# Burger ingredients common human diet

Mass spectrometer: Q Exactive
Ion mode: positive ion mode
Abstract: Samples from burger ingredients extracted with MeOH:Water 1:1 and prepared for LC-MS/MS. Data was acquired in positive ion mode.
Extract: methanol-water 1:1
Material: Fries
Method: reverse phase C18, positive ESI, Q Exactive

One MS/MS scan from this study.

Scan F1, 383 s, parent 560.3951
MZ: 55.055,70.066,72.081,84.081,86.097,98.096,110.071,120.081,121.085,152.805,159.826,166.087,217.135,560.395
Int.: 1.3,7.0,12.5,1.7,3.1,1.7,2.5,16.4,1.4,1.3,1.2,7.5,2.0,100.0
label: C4H7+,C4H8N+,C4H10N+,C5H10N+,C5H12N+,C6H12N+,-,C8H10N+,-,-,-,C9H12NO2+,-,C33H54NO6+ precursor
Call: Tentatively gamma-Chaconine, CC1CCC2C(C)C3C(CC4C5CC=C6CC(OC7OC(CO)C(O)C(O)C7O)CCC6(C)C5CCC43C)N2C1 or a related isomer (C33H53NO6, [M+H]+).
Candidates for C33H53NO6 [M+H]+, with the chance of each: gamma-Chaconine, CC1CCC2C(C)C3C(CC4C5CC=C6CC(OC7OC(CO)C(O)C(O)C7O)CCC6(C)C5CCC43C)N2C1 45%; something else 55%
